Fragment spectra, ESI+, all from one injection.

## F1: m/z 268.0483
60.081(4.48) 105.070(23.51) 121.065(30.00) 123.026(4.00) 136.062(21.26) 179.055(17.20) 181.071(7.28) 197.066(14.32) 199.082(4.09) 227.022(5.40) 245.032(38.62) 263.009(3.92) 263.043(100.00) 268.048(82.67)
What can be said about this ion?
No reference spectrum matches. Formula: undetermined. Low-mass fragments fit 136.062 C5H6N5+, 121.065 C8H9O+, 105.070 C8H9+. Possible markers: 136.062 (protonated adenine). It comes off at 1.4 min.

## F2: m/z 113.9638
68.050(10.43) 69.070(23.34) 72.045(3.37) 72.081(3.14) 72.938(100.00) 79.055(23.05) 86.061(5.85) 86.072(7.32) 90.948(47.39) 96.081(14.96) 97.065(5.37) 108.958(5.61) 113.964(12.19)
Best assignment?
Likely iron adduct ion: FeC2H4NO+. It comes off at 1.7 min.

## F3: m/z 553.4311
87.045(4.29)[C4H7O2+] 89.060(100.00)[C4H9O2+] 133.086(71.14) 177.111(20.56) 371.226(11.43) 384.930(3.62)
Best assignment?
Ion C29H61O9+, likely [M+H]+ of C29H60O9; structure open. It comes off at 1.8 min.
Possible structures for C29H60O9 [M+H]+ (probability): CCCCCCCCCCCC(C)OCCOCCOCCOCCOCCOCCOCCOCCO: 14%; CCCCCCCCCCCCCOCCOCCOCCOCCOCCOCCOCCOCCO: 11%; other: 75%

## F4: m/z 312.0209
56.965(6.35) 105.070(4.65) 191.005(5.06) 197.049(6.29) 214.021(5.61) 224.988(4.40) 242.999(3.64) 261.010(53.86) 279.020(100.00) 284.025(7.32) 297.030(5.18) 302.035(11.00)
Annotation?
Reads as metal adduct ion. It comes off at 1.4 min.

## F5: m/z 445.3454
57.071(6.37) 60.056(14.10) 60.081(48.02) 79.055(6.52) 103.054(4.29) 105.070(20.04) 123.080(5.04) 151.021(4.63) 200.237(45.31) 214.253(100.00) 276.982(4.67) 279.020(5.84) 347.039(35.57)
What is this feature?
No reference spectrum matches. Formula candidates: C24H49N2O3S+ (61% of fragment height). Low-mass fragments fit 105.070 C8H9+, 79.055 C6H7+, 60.081 C3H10N+, 57.071 C4H9+. It comes off at 1.6 min.

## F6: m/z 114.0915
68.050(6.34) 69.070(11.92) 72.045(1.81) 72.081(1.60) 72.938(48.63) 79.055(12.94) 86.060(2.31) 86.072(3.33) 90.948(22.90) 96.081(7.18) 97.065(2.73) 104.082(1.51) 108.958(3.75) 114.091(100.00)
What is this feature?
Ion C6H12NO+, likely [M+H]+ of C6H11NO; structure open. It comes off at 1.8 min.

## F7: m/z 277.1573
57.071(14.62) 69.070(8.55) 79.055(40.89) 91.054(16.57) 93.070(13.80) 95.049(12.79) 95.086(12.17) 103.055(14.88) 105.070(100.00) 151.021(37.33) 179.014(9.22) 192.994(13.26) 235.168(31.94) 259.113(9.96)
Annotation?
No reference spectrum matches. Formula: undetermined. Low-mass fragments fit 105.070 C8H9+, 103.055 C8H7+, 95.086 C7H11+, 95.049 C6H7O+, 93.070 C7H9+, 91.054 C7H7+, 79.055 C6H7+, 69.070 C5H9+, 57.071 C4H9+. Possible markers: 91.054 (benzyl or tropylium). It comes off at 1.8 min.

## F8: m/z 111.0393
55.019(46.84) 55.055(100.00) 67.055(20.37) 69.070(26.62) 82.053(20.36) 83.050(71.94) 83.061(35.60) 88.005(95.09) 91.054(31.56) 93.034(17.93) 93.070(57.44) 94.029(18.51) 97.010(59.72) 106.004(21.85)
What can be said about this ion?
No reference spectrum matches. Formula: undetermined. It comes off at 1.6 min.

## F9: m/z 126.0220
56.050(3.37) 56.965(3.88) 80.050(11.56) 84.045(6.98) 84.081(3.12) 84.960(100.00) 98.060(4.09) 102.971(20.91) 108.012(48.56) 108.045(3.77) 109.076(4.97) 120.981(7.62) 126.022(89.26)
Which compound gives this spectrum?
[M+H]+ of C2H7NO3S: Taurine, NCCS(=O)(=O)O. It comes off at 1.8 min.

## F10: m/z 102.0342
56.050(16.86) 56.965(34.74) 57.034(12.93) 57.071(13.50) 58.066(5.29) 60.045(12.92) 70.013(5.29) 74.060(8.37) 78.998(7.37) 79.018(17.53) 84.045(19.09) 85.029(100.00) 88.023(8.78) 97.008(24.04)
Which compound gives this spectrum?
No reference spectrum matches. Formula: undetermined. It comes off at 1.7 min.

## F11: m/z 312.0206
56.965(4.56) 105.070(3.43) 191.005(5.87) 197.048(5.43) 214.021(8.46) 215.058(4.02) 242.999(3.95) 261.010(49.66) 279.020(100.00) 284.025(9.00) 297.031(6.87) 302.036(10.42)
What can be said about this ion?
Reads as metal adduct ion. It comes off at 1.7 min.

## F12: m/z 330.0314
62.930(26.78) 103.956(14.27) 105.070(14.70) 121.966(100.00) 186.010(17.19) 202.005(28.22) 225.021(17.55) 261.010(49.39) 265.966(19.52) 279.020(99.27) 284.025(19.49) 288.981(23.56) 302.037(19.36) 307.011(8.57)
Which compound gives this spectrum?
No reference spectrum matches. Formula: undetermined. Mass differences fit CO to 302.037. Low-mass fragments fit 105.070 C8H9+. It comes off at 1.5 min.

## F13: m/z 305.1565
55.055(1.84)[C4H7+] 67.055(1.94)[C5H7+] 79.055(3.48)[C6H7+] 81.070(4.99)[C6H9+] 93.070(4.13)[C7H9+] 95.086(3.28)[C7H11+] 107.086(1.59)[C8H11+] 119.086(1.66)[C9H11+] 121.102(3.68)[C9H13+] 147.117(1.72)[C11H15+] 253.882(3.38) 287.126(11.08) 300.040(1.63) 305.158(100.00)[C12H26NaO7+ (precursor)]
Identity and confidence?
The ion is C12H26NaO7+. Another ion of the same compound would help confirm this. It comes off at 1.3 min.

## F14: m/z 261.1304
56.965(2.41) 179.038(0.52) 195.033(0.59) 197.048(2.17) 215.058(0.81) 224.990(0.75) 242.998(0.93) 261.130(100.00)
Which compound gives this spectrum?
The ion is C10H22NaO6+. Another ion of the same compound would help confirm this. It comes off at 1.4 min.

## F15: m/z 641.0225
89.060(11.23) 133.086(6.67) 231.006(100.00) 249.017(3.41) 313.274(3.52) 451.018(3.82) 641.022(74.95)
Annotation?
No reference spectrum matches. Formula: undetermined. Low-mass fragments fit 89.060 C4H9O2+. It comes off at 1.5 min.

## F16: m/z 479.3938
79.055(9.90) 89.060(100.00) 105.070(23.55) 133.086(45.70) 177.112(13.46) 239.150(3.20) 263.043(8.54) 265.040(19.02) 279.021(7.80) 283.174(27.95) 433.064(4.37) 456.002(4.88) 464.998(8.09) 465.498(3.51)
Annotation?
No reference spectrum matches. Formula candidates: C26H55O7+ (49% of fragment height). The first would be C26H54O7 as [M+H]+. If C26H55O7+: peaks explained: 105.070 C8H9+, 79.055 C6H7+. It comes off at 1.6 min.

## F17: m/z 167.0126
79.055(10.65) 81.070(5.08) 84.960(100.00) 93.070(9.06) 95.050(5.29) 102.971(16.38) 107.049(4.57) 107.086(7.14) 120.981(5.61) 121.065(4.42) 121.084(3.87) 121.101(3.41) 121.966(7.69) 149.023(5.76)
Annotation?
Likely calcium adduct ion: CaC5H7N2O2+. It comes off at 1.6 min.

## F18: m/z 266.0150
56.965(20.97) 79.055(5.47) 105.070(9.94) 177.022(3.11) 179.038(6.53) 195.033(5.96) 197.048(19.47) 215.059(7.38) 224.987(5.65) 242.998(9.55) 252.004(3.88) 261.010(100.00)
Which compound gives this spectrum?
Likely calcium adduct ion: CaC10H12NO3S+. It comes off at 1.7 min.

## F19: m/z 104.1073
58.066(11.84)[C3H8N+ dimethyliminium] 60.081(31.49)[C3H10N+ protonated trimethylamine] 61.040(2.30) 62.930(18.71) 78.997(1.22) 97.008(3.04) 104.107(100.00)[C5H14NO+ (precursor)]
What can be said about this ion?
Likely Choline, C[N+](C)(C)CCO (C5H14NO, [M]+). Likely class: Organonitrogen compounds. It comes off at 1.7 min.
Possible structures for C5H14NO [M]+ (probability): Choline, C[N+](C)(C)CCO: 89%; other: 11%

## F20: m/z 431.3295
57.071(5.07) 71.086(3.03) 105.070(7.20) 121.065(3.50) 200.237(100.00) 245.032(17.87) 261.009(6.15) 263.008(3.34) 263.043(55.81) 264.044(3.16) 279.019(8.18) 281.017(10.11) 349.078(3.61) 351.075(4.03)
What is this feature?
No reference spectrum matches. Formula: undetermined. Low-mass fragments fit 105.070 C8H9+, 57.071 C4H9+. It comes off at 1.6 min.

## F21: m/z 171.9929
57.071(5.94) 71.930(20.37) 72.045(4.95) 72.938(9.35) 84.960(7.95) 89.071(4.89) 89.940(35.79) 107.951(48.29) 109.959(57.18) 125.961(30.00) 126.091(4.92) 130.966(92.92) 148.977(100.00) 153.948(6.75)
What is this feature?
Reads as inorganic or metal-containing ion. It comes off at 1.2 min.

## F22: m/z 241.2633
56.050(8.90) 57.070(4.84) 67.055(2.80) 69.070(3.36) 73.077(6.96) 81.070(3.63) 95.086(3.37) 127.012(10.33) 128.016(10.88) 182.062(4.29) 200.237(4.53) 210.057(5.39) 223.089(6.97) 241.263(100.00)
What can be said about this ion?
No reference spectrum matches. Formula: undetermined. Low-mass fragments fit 73.077 C3H9N2+, 69.070 C5H9+, 57.070 C4H9+, 56.050 C3H6N+. It comes off at 1.8 min.

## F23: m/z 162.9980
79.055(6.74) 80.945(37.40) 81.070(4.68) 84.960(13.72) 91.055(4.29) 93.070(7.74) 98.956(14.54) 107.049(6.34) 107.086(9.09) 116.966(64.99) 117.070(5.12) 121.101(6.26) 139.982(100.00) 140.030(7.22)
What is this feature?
Reads as inorganic or metal-containing ion. This scan alone may not settle the call. It comes off at 1.3 min.

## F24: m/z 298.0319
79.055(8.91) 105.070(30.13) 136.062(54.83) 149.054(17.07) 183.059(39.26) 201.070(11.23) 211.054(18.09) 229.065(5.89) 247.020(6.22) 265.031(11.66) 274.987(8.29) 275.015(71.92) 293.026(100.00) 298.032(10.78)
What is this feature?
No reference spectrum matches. Formula: undetermined. Low-mass fragments fit 136.062 C5H6N5+, 79.055 C6H7+. Possible markers: 136.062 (protonated adenine). It comes off at 1.5 min.

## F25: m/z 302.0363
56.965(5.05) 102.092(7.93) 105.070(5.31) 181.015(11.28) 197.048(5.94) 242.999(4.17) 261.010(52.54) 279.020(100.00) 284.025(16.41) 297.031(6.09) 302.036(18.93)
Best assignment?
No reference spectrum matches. Formula: undetermined. It comes off at 1.6 min.

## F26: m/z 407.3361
57.071(4.02)[C4H9+] 89.060(100.00) 133.086(56.01) 195.122(10.47)[C8H19O5+] 195.936(12.35) 197.952(25.95) 215.962(3.77) 239.148(42.99) 286.019(5.55) 383.985(10.61)
Best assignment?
Tentatively Laureth-5, CCCCCCCCCCCCOCCOCCOCCOCCOCCO or a related isomer (C22H46O6, [M+H]+). It comes off at 1.8 min.
Possible structures for C22H46O6 [M+H]+ (probability): Laureth-5, CCCCCCCCCCCCOCCOCCOCCOCCOCCO: 18%; other: 82%

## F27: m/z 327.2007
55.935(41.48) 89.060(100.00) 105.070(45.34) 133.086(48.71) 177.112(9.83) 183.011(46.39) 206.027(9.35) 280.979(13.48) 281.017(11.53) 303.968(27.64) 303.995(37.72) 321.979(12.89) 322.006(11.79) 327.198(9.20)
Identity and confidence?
[M+H]+ of C14H30O8; probably heptaethylene glycol, OCCOCCOCCOCCOCCOCCOCCO or a near isomer. Much of the strong signal is not assigned to this ion. It comes off at 1.5 min.

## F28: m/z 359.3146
57.071(100.00)[C4H9+] 67.055(26.95)[C5H7+] 69.070(21.70)[C5H9+] 71.086(60.11)[C5H11+] 81.070(49.41)[C6H9+] 83.086(22.41)[C6H11+] 85.101(33.57)[C6H13+] 95.086(50.05)[C7H11+] 97.101(29.05)[C7H13+] 109.101(33.08)[C8H13+] 111.117(10.49)[C8H15+] 261.010(24.52) 267.267(19.79) 341.303(72.12)
Best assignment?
A weak lead: MG 18:0, C21H42O4, [M+H]+. It comes off at 1.8 min.

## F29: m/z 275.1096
79.055(16.60)[C6H7+] 95.049(4.84)[C6H7O+] 103.055(6.48)[C8H7+] 105.070(51.61)[C8H9+] 123.080(17.11)[C8H11O+] 133.076(9.66) 169.032(10.13)[C8H9O2S+] 183.060(3.88) 217.105(5.84)[C14H17S+ loss of C2H2O2] 252.004(6.01) 253.005(3.27) 261.010(32.86) 270.015(3.05) 275.109(100.00)[C16H19O2S+ (precursor)]
Identity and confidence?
Tentatively 4-(3,4-dimethylphenyl)sulfonyl-1,2-dimethylbenzene, Cc1ccc(S(=O)(=O)c2ccc(C)c(C)c2)cc1C (C16H18O2S, [M+H]+). It comes off at 1.6 min.
Possible structures for C16H18O2S [M+H]+ (probability): 4-(3,4-dimethylphenyl)sulfonyl-1,2-dimethylbenzene, Cc1ccc(S(=O)(=O)c2ccc(C)c(C)c2)cc1C: 50%; 1-(3,5-dimethylphenyl)sulfonyl-3,5-dimethylbenzene, Cc1cc(C)cc(S(=O)(=O)c2cc(C)cc(C)c2)c1: 7%; 1-ethyl-3-(3-ethylphenyl)sulfonylbenzene, CCc1cccc(S(=O)(=O)c2cccc(CC)c2)c1: 6%; 2-(2,5-dimethylphenyl)sulfonyl-1,4-dimethylbenzene, Cc1ccc(C)c(S(=O)(=O)c2cc(C)ccc2C)c1: 4%; 1-(2,4-dimethylphenyl)sulfonyl-2,4-dimethylbenzene, Cc1ccc(S(=O)(=O)c2ccc(C)cc2C)c(C)c1: 4%; other: 29%

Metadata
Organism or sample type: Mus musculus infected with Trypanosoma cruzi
Mass spectrometer: q-exactive plus
Treatment: Trypanosoma cruzi infection
Health: chronic Chagas disease
Material: left ventricle, inner wall
Data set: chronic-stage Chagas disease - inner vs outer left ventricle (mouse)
